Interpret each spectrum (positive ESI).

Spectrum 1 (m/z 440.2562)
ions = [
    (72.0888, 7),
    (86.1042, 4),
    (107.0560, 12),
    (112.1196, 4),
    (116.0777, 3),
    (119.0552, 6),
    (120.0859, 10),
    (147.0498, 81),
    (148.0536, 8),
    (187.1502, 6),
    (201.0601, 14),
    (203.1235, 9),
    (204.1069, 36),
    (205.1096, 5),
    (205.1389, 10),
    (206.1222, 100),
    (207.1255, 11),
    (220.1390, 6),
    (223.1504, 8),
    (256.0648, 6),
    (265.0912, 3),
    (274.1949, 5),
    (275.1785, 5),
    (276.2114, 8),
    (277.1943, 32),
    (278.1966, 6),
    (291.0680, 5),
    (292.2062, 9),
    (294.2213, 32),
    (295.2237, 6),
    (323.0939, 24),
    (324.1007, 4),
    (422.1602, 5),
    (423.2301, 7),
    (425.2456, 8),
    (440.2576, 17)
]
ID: The ion is C25H34N3O4+. This scan alone may not settle the call. Much of the strong signal is not assigned to this ion. It comes off at 214 s.

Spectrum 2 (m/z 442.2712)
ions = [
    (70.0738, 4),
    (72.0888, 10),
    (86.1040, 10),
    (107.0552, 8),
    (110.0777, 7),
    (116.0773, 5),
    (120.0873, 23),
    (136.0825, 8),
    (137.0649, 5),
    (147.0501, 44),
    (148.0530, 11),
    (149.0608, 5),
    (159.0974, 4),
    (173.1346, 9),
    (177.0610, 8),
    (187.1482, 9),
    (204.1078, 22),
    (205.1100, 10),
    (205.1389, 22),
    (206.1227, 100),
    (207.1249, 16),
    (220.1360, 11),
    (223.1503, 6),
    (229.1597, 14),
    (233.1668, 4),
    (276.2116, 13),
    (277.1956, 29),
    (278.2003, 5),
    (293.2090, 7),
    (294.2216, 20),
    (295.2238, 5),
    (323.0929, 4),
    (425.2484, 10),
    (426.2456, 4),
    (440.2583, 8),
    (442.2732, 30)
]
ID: Tentative composition C25H36N3O4+. This scan alone may not settle the call. Much of the strong signal is not assigned to this ion. It comes off at 216 s.

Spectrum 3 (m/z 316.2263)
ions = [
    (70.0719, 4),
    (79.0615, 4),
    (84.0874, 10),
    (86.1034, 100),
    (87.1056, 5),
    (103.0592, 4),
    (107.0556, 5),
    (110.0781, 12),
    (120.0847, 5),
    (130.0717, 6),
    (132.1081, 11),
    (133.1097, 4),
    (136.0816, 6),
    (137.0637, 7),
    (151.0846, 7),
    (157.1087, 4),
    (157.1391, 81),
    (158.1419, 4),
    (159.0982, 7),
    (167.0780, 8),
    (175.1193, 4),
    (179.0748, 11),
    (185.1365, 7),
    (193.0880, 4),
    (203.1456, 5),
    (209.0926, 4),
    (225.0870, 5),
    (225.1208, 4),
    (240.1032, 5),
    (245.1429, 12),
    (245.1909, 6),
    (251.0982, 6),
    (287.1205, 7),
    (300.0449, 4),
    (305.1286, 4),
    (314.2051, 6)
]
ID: Tentative composition C15H30N3O4+. Much of the strong signal is not assigned to this ion. It comes off at 204 s.

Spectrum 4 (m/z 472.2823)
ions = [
    (72.0890, 8),
    (100.0831, 3),
    (107.0551, 12),
    (112.1182, 5),
    (136.0817, 2),
    (137.0653, 24),
    (138.0677, 2),
    (149.0642, 3),
    (179.0750, 4),
    (205.1380, 14),
    (206.1223, 82),
    (207.1249, 13),
    (220.1363, 7, "C13H18NO2+"),
    (223.1485, 4, "C17H19+"),
    (235.1482, 22, "C18H19+"),
    (236.1324, 100),
    (237.1355, 16),
    (250.1469, 8, "C14H20NO3+"),
    (253.1586, 6),
    (271.0527, 3),
    (276.2104, 10),
    (277.1954, 17),
    (278.1976, 3),
    (294.2202, 10, "C16H28N3O2+"),
    (295.2245, 3),
    (306.2214, 14),
    (307.2062, 17),
    (308.2079, 4),
    (324.2310, 11, "C17H30N3O3+"),
    (325.2357, 3),
    (454.2705, 2),
    (455.2567, 19, "C26H35N2O5+ (NH3 lost)"),
    (456.2584, 6),
    (472.2827, 63, "C26H38N3O5+ precursor")
]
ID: Tentative composition C26H38N3O5+. Confidence 0.64. It comes off at 207 s.
Ranked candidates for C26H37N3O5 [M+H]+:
  COc1cc(CCC(=O)NCCCN(CCCCN)C(=O)CCc2ccc(O)cc2)ccc1O (in silico), p=0.07
  COc1cc(CCC(=O)NCCCCNCCCNC(=O)CCc2ccc(O)cc2)ccc1O (in silico), p=0.03
  other, p=0.90

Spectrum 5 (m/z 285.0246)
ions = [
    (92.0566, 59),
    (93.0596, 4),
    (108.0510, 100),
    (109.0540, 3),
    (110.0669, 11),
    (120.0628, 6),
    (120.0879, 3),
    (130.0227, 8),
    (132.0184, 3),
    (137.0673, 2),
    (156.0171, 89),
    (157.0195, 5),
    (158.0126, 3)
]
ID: Tentative composition C10H10ClN4O2S+. This scan alone may not settle the call. Much of the strong signal is not assigned to this ion. It comes off at 204 s.

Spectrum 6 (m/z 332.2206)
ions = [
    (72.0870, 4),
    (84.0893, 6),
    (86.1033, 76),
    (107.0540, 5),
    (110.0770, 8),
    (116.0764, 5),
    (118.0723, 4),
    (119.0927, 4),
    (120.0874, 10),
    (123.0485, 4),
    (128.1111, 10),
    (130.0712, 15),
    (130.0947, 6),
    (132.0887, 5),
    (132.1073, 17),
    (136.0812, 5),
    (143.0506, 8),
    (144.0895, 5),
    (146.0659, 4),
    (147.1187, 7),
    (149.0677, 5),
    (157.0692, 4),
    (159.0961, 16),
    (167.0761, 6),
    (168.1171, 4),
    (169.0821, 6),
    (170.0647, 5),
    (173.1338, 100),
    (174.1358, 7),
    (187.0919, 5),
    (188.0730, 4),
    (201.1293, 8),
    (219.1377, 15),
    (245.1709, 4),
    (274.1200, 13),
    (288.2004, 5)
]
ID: Tentative composition C15H30N3O5+. It comes off at 202 s.

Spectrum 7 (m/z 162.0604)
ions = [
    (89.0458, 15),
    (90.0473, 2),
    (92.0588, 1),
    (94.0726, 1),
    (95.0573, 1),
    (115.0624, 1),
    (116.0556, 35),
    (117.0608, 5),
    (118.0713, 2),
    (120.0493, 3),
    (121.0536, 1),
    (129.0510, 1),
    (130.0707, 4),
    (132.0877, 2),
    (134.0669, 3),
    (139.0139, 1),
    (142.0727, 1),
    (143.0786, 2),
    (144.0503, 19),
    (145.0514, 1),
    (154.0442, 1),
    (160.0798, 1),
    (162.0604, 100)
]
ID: Tentative composition C6H12NO2S+. This scan alone may not settle the call. It comes off at 202 s.

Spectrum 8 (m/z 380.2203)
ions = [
    (74.0685, 3),
    (86.1036, 25),
    (87.1066, 3),
    (101.0765, 7),
    (110.0769, 5),
    (120.0870, 11),
    (124.1185, 2),
    (126.0972, 2),
    (126.1341, 3),
    (142.1283, 18),
    (143.1240, 8),
    (166.0908, 5),
    (169.1387, 3),
    (177.0608, 3),
    (187.1490, 100, "C14H19+"),
    (188.1529, 9),
    (206.1233, 2),
    (215.1438, 3),
    (267.1369, 2),
    (289.2065, 2),
    (378.2199, 3)
]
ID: Likely formula C19H29N3O5 ([M+H]+, ion C19H30N3O5+). Confidence 0.91. It comes off at 207 s.
Ranked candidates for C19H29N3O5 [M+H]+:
  Thr-Leu-Phe, CC(C)CC(NC(=O)C(N)C(C)O)C(=O)NC(Cc1ccccc1)C(=O)O, p=0.12
  Thr-Ile-Phe, CCC(C)C(NC(=O)C(N)C(C)O)C(=O)NC(Cc1ccccc1)C(=O)O, p=0.11
  other, p=0.77

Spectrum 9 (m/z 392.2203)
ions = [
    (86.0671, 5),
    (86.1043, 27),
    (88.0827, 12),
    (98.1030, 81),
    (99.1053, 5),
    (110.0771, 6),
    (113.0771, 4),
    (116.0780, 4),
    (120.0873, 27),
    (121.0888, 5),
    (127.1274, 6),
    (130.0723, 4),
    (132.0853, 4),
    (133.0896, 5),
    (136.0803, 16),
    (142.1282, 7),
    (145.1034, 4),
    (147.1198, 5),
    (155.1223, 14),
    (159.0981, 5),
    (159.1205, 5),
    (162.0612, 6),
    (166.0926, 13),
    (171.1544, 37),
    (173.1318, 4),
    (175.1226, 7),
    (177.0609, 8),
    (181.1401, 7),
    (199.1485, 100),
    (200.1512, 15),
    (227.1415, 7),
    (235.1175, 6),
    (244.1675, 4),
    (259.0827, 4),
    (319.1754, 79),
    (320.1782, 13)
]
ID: Tentative composition C20H30N3O5+. This scan alone may not settle the call. It comes off at 208 s.

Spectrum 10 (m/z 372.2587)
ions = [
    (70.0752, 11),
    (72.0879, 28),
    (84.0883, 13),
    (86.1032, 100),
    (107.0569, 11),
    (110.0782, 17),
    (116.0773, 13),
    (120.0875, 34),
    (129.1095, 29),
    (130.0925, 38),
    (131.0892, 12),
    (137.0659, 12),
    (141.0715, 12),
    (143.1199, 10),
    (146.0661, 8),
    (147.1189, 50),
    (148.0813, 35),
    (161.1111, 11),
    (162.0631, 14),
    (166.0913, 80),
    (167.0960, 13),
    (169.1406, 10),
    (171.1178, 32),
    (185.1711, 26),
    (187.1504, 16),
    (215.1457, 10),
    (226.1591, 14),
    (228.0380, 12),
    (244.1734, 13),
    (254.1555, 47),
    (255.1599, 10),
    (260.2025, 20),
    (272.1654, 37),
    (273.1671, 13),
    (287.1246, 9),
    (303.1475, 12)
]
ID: By mass alone: 143.1199 C7H15N2O+, 141.0715 C11H9+. It comes off at 217 s.

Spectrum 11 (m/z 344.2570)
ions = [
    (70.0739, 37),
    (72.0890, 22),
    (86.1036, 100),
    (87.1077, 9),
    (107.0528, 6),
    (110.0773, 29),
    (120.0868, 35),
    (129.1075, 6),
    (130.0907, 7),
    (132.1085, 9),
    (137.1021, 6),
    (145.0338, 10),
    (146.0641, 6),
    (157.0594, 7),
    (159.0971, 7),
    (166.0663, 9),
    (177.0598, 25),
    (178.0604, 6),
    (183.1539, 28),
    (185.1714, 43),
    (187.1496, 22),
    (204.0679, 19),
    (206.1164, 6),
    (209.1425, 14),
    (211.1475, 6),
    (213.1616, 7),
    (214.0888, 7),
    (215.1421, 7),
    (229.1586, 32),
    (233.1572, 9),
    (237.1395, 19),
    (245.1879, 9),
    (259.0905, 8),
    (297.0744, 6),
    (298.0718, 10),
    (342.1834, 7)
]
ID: Tentative composition C17H34N3O4+. This scan alone may not settle the call. Much of the strong signal is not assigned to this ion. It comes off at 208 s.

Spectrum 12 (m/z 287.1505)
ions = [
    (84.0877, 4),
    (91.0599, 2),
    (92.0561, 6),
    (105.0761, 2),
    (107.0563, 4),
    (108.0518, 11),
    (110.0776, 5),
    (119.0916, 2),
    (120.0877, 6),
    (129.0759, 3),
    (130.0718, 2),
    (131.0931, 2),
    (133.1071, 2),
    (136.0814, 2),
    (137.0634, 4),
    (142.0838, 2),
    (143.0868, 2),
    (146.0642, 2),
    (147.1230, 3),
    (156.0157, 7),
    (156.0825, 3),
    (158.0125, 2),
    (158.0680, 2),
    (159.0981, 3),
    (159.1208, 3),
    (160.0855, 2),
    (161.0182, 2),
    (213.1158, 4),
    (214.1116, 2),
    (215.1298, 68, "C11H19O4+ (CH5NaO2 lost)"),
    (216.1355, 5),
    (239.1626, 3),
    (243.0900, 2),
    (250.0192, 2),
    (285.1590, 2),
    (287.1505, 100, "C12H24NaO6+ precursor")
]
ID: Likely formula C12H24O6 ([M+Na]+, ion C12H24NaO6+). This scan alone may not settle the call. Confidence 0.82. It comes off at 213 s.
Ranked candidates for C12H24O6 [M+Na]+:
  3-[2-[2-(2-propoxyethoxy)ethoxy]ethoxy]propanoic acid, CCCOCCOCCOCCOCCC(=O)O, p=0.39
  other, p=0.61

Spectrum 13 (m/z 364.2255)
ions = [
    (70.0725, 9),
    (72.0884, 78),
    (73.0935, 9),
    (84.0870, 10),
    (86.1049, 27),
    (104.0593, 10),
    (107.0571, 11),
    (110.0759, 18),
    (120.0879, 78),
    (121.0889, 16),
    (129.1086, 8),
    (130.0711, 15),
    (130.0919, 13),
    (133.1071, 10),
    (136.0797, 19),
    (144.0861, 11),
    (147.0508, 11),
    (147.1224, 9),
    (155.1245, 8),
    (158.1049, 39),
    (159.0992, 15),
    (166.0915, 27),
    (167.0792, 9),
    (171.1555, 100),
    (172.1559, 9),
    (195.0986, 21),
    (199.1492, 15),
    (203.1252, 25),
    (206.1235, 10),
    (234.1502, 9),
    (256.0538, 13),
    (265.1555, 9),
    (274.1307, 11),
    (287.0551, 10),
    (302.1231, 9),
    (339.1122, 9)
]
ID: Tentative composition C19H30N3O4+. Much of the strong signal is not assigned to this ion. It comes off at 206 s.

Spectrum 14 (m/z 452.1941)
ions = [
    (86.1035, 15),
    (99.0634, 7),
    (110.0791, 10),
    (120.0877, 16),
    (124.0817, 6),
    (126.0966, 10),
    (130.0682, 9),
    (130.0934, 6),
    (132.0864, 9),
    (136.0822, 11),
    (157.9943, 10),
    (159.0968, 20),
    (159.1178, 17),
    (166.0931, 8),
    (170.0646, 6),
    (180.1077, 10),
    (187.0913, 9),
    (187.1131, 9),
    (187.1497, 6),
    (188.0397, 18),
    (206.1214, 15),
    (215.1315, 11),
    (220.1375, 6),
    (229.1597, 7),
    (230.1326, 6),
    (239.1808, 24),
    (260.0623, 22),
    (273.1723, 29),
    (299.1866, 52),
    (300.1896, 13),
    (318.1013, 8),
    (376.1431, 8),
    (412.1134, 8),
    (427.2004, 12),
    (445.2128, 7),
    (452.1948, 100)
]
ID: By mass alone: 159.1178 C12H15+. It comes off at 211 s.

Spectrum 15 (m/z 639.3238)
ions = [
    (116.0765, 30),
    (120.0867, 26),
    (187.1478, 12, "C14H19+"),
    (200.0971, 12),
    (215.1434, 12, "C15H19O+"),
    (218.1059, 18),
    (221.1333, 8, "C17H17+"),
    (236.1166, 24),
    (251.1447, 16, "C18H19O+"),
    (253.1586, 10),
    (263.1426, 100),
    (264.1475, 17),
    (265.1590, 26),
    (269.1542, 12, "C18H21O2+"),
    (279.1372, 22),
    (281.1530, 8),
    (293.1527, 25),
    (295.1684, 44),
    (297.1468, 14, "C14H21N2O5+"),
    (313.1794, 52),
    (314.1819, 12),
    (323.1628, 38, "C16H23N2O5+"),
    (331.1893, 40),
    (341.1741, 27),
    (342.1772, 8),
    (349.2000, 13),
    (359.1841, 23),
    (377.1945, 10, "C16H29N2O8+"),
    (426.2042, 9),
    (440.2196, 17),
    (470.2301, 22),
    (488.2407, 12, "C25H34N3O7+"),
    (506.2503, 10, "C25H36N3O8+"),
    (555.2837, 14),
    (585.2920, 13, "C30H41N4O8+ (3 H2O lost)"),
    (621.3135, 10, "C30H45N4O10+ (H2O lost)")
]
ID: Tentative composition C30H47N4O11+. Confidence 0.64. It comes off at 214 s.
Ranked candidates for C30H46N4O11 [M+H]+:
  CC(C)CC(NC(=O)C(NCC(=O)C(O)C(O)C(O)CO)C(C)O)C(=O)NC(Cc1ccccc1)C(=O)N1CCCC1C(=O)O (in silico), p=0.14
  other, p=0.86

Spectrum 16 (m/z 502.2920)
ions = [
    (70.0736, 7),
    (84.0889, 5),
    (86.1035, 16),
    (110.0784, 9),
    (116.0777, 5),
    (120.0868, 32),
    (130.0917, 6),
    (136.0817, 6),
    (137.0656, 18),
    (143.1233, 7),
    (156.0818, 8, "C11H10N+"),
    (187.1492, 9, "C14H19+"),
    (206.1216, 8),
    (215.1434, 4, "C15H19O+"),
    (229.1588, 56),
    (233.1701, 5),
    (235.1474, 9),
    (236.1323, 100),
    (237.1363, 13),
    (245.1563, 5, "C16H21O2+"),
    (249.1250, 10, "C13H17N2O3+"),
    (250.1482, 9),
    (251.1477, 5),
    (253.1576, 6, "C13H21N2O3+"),
    (277.1239, 5),
    (279.1448, 5),
    (306.2218, 9),
    (307.2061, 14),
    (308.2096, 5),
    (324.2322, 9),
    (347.1290, 6, "C17H19N2O6+"),
    (423.3260, 5),
    (485.2672, 21, "C27H37N2O6+ (NH3 lost)"),
    (486.2706, 10),
    (500.3025, 5),
    (502.2931, 73, "C27H40N3O6+ precursor")
]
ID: Likely formula C27H39N3O6 ([M+H]+, ion C27H40N3O6+). Confidence 0.77. It comes off at 214 s.
Ranked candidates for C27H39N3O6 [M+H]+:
  COc1cc(CCC(=O)NCCCCNCCCNC(=O)CCc2ccc(O)c(OC)c2)ccc1O (in silico), p=0.07
  COc1cc(CCC(=O)NCCCCN(CCCN)C(=O)CCc2ccc(O)c(OC)c2)ccc1O (in silico), p=0.04
  COc1ccc(CCC(=O)NCCCCNCCCNC(=O)CCc2ccc(OC)c(O)c2)cc1O (in silico), p=0.03
  other, p=0.86

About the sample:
Organism: Mus musculus
Acquired on: impact
Study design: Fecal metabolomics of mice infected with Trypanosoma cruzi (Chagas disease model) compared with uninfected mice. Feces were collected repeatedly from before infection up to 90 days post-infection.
Time: day 21 post-infection
Extract: 50% methanol
Latitude and longitude as deposited: 32.84 N, 117.26 W
Treatment: uninfected control
Health: healthy
Infection phase: post
Material: feces
Method: LC-MS C18 positive ESI, maXis Impact
